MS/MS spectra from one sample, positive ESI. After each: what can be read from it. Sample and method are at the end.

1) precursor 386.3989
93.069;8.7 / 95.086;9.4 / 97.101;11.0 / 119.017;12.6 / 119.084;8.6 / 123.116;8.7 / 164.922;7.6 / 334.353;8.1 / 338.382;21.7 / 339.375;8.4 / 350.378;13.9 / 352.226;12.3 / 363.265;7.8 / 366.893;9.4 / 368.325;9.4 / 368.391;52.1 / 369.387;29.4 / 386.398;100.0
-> The ion is C24H52NO2+. This scan alone may not settle the call. RT = 7.8 min

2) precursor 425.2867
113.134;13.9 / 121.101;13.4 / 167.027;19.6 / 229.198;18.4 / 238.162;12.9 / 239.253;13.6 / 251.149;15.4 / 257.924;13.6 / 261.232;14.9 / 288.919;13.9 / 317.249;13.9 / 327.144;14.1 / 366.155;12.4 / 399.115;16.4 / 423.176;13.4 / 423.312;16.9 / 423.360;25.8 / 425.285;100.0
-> Best ion formula, uncertain: C22H42NaO6+. Another ion of the same compound would help confirm this. Some main peaks are unassigned, so the spectrum may be mixed. RT = 7.7 min

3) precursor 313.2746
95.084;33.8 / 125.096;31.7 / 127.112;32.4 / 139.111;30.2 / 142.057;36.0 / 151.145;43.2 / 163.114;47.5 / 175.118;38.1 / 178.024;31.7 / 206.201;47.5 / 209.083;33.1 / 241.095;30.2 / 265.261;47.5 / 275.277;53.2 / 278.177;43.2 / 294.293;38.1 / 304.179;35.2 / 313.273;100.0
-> Best ion formula, uncertain: C19H37O3+. This scan alone may not settle the call. Some main peaks are unassigned, so the spectrum may be mixed. RT = 7.4 min

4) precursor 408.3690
80.949;4.1 / 85.104;4.3 / 89.060;7.4 / 97.100;5.0 C7H13+ / 107.069;4.7 C4H11O3+ / 133.086;26.9 / 177.112;4.1 / 178.117;5.4 / 195.123;16.2 C8H19O5+ / 196.122;5.0 / 285.279;5.9 / 391.342;100.0 C22H47O5+ loss of NH3 / 392.346;20.7 / 393.347;4.3 / 401.242;4.3
-> Tentatively 2-[2-[2-(2-tetradecoxyethoxy)ethoxy]ethoxy]ethanol, CCCCCCCCCCCCCCOCCOCCOCCOCCO or a related isomer (C22H46O5, [M+NH4]+). Estimated probability 0.57. RT = 7.6 min.
Candidates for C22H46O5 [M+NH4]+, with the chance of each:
- 57% 2-[2-[2-(2-tetradecoxyethoxy)ethoxy]ethoxy]ethanol, CCCCCCCCCCCCCCOCCOCCOCCOCCO
- 43% other

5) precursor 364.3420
89.061;13.3 / 111.115;7.6 / 127.148;8.7 C9H19+ / 133.085;9.5 / 133.101;8.0 C10H13+ / 151.097;64.7 C6H15O4+ / 165.111;10.1 / 198.224;9.7 / 226.951;8.4 / 259.266;8.3 / 279.728;8.7 / 285.782;8.0 / 303.223;8.3 / 346.856;10.3 / 347.314;100.0 C20H43O4+ loss of NH3 / 348.317;23.9 / 348.386;15.4 / 364.342;15.8 C20H46NO4+ precursor
-> Best ion formula, uncertain: C20H46NO4+. Estimated probability 0.57. RT = 7.7 min.
Candidates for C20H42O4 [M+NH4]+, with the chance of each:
- 20% 2-[2-(2-tetradecoxyethoxy)ethoxy]ethanol, CCCCCCCCCCCCCCOCCOCCOCCO
- 80% other

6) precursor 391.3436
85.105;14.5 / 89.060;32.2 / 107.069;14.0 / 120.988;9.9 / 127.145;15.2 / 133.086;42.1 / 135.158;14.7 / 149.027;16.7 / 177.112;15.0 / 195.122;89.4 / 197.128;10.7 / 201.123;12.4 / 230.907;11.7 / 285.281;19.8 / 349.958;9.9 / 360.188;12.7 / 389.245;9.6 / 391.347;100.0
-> By mass alone: 133.086 C6H13O3+, 89.060 C4H9O2+. Often a marker: 133.086 (polyethylene glycol unit), 89.060 (polyethylene glycol unit); isomers are possible. Candidate ion formulas, none certain: C22H47O5+ 0.09. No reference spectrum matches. RT = 7.6 min

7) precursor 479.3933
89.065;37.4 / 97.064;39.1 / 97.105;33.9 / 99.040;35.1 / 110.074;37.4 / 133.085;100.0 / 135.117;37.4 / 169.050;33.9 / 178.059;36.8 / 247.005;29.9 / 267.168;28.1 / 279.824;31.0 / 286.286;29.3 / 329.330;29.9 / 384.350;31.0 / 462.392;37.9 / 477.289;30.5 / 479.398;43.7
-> Best ion formula, uncertain: C26H55O7+. This scan alone may not settle the call. Some main peaks are unassigned, so the spectrum may be mixed. RT = 7.6 min

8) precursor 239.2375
83.086;42.6 C6H11+ loss of C10H20O / 85.102;21.8 / 95.086;100.0 C7H11+ loss of C9H20O / 97.098;15.8 / 99.111;17.8 / 109.015;28.2 / 109.102;80.2 C8H13+ loss of C8H18O / 110.101;13.4 / 113.132;28.9 C8H17+ loss of C8H14O / 115.962;20.1 / 125.134;22.5 / 127.150;14.4 / 138.133;16.1 / 138.156;18.8 / 139.149;18.1 C10H19+ loss of C6H12O / 198.011;16.4 / 221.221;20.1 / 239.239;35.9 C16H31O+ precursor
-> Likely formula C16H30O ([M+H]+, ion C16H31O+). Estimated probability 0.81. RT = 7.9 min

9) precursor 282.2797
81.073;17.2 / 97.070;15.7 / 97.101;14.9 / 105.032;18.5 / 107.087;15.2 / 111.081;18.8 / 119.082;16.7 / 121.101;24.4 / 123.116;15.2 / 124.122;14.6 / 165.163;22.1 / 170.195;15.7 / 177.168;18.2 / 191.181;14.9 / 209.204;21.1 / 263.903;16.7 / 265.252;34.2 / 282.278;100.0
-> The ion is C18H36NO+. Some main peaks are unassigned, so the spectrum may be mixed. RT = 7.5 min

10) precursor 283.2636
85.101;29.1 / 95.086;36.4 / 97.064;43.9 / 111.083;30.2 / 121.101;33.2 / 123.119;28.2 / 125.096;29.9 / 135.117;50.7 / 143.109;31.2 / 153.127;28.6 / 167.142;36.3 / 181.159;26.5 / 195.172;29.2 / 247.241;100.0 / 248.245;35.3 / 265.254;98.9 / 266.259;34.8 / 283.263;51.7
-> The ion is C18H35O2+. RT = 8.0 min

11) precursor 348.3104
95.086;29.2 C7H11+ / 112.031;10.2 / 137.130;8.7 / 207.121;11.2 / 221.224;16.7 / 231.149;10.5 / 239.236;42.2 C16H31O+ loss of C3H11NO3 / 240.237;16.9 / 257.246;17.9 / 275.266;16.7 / 289.257;9.9 / 291.120;11.0 / 295.197;15.4 / 313.201;8.7 / 313.274;100.0 C19H37O3+ loss of H2O + NH3 / 314.277;24.3 / 316.251;9.0 / 331.283;40.7 C19H39O4+ loss of NH3
-> Tentatively the lipid MG 16:0 (C19H38O4, [M+NH4]+). Estimated probability 0.52. RT = 7.5 min

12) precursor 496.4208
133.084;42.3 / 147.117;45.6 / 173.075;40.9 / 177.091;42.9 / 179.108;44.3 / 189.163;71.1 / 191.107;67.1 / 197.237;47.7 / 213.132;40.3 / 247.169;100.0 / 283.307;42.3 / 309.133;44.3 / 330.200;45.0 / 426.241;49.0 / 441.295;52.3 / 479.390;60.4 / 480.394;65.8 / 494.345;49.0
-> Best ion formula, uncertain: C26H58NO7+. This scan alone may not settle the call. RT = 7.6 min

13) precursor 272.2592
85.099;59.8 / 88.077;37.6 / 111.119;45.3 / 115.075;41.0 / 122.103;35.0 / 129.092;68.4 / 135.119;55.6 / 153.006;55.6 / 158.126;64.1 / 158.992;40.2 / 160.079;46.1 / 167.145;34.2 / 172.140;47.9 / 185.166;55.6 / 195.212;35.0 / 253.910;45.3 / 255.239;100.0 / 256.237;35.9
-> Best ion formula, uncertain: C16H34NO2+. Some main peaks are unassigned, so the spectrum may be mixed. RT = 7.4 min

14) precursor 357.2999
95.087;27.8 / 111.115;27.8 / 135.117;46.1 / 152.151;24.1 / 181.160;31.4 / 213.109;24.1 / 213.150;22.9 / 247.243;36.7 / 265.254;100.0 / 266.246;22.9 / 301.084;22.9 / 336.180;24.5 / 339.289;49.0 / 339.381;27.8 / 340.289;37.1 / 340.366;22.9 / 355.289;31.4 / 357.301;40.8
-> The ion is C21H41O4+. Some main peaks are unassigned, so the spectrum may be mixed. RT = 7.6 min

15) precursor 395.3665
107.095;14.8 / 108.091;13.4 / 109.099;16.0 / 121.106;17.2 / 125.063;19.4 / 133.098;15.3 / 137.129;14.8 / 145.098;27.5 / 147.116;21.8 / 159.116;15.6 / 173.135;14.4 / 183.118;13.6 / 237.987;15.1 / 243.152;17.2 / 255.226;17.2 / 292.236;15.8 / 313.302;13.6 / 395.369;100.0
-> Best ion formula, uncertain: C29H47+. This scan alone may not settle the call. Some main peaks are unassigned, so the spectrum may be mixed. RT = 7.4 min

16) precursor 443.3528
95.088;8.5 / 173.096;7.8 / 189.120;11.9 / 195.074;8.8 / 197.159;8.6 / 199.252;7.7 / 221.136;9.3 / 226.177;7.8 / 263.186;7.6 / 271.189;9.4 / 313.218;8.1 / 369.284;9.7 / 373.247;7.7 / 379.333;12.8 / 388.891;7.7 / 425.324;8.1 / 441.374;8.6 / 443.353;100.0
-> Best ion formula, uncertain: C29H47O3+. RT = 7.4 min

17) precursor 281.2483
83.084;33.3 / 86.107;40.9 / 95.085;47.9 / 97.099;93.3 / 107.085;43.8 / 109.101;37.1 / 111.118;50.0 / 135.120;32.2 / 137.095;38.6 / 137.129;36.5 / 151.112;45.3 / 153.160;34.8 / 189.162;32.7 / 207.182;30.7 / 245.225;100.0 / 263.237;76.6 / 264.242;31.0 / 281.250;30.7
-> The ion is C18H33O2+. Some main peaks are unassigned, so the spectrum may be mixed. RT = 7.6 min

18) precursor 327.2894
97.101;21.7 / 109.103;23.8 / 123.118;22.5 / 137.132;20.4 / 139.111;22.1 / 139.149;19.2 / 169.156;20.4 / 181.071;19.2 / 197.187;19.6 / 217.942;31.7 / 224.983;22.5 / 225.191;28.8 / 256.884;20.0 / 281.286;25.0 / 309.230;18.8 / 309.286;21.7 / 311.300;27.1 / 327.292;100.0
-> By mass alone: 139.149 C10H19+, 137.132 C10H17+, 97.101 C7H13+. Formula: undetermined. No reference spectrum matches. RT = 7.4 min

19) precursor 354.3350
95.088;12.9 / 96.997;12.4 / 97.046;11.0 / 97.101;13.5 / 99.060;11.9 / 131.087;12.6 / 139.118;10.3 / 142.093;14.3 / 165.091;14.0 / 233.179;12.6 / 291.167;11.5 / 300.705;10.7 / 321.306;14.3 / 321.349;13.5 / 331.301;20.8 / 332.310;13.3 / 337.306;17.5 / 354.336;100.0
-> By mass alone: 97.101 C7H13+. Formula: undetermined. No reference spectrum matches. RT = 7.8 min

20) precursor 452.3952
89.061;11.8 / 127.148;9.5 C9H19+ / 133.086;26.8 / 134.089;7.8 / 177.110;6.8 / 204.182;5.1 / 239.150;20.1 / 240.157;6.4 / 285.275;9.9 / 286.292;6.2 / 325.087;5.0 / 347.320;4.8 / 395.378;5.2 / 413.381;5.7 / 435.368;100.0 C24H51O6+ loss of NH3 / 436.371;27.1 / 437.375;6.5 / 452.392;13.0 C24H54NO6+ precursor
-> Best ion formula, uncertain: C24H54NO6+. This scan alone may not settle the call. Estimated probability 0.71. RT = 7.6 min.
Candidates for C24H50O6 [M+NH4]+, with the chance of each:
- 24% CCCCCCCCCCCCCCOCCOCCOCCOCCOCCO
- 76% other

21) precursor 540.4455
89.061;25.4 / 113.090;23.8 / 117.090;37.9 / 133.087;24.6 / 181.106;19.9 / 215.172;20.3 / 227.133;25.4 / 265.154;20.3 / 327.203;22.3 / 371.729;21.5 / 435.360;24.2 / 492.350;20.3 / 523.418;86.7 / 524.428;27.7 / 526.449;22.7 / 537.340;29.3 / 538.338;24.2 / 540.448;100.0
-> The ion is C28H62NO8+. This scan alone may not settle the call. RT = 7.6 min

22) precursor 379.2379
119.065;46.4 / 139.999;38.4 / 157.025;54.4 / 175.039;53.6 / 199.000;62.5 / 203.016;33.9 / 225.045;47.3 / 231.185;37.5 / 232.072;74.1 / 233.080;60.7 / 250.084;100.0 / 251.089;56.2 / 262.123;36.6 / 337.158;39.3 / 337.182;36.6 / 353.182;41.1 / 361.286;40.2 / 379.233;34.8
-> The ion is C24H31N2O2+. This scan alone may not settle the call. Some main peaks are unassigned, so the spectrum may be mixed. RT = 7.6 min

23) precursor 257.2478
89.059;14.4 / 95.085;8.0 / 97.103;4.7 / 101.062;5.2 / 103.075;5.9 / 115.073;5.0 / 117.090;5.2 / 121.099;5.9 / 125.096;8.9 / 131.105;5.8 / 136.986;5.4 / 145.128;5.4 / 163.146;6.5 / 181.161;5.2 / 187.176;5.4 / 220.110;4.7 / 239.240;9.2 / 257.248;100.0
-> The ion is C16H33O2+. RT = 7.9 min

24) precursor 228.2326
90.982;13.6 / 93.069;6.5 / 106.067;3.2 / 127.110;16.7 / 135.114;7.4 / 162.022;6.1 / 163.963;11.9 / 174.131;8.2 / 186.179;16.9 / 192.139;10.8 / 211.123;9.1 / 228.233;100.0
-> Best ion formula, uncertain: C14H30NO+. This scan alone may not settle the call. RT = 7.5 min

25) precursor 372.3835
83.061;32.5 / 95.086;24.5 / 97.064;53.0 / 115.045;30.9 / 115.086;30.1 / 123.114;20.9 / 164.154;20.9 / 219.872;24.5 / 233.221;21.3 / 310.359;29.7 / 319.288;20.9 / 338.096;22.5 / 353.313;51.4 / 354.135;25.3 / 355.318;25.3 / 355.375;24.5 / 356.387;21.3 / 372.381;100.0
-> By mass alone: 95.086 C7H11+, 83.061 C4H7N2+. Formula: undetermined. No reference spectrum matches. RT = 7.4 min

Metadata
Organism: Homo sapiens
Acquired on: maXis
Study design: Skin swabs from a single volunteer were collected at psoriasis lesions and at nearby healthy skin to compare skin metabolites. The design is a pilot observational comparison of lesional versus healthy skin, with blanks and empty swabs.
Method: C18 reverse phase, ESI positive, maXis
Material: skin swab
Extract: ethanol-water (1:1)
Clinical group: psoriasis
Dataset: Metabolites of psoriasis vs healthy skin Pilot study
Accession: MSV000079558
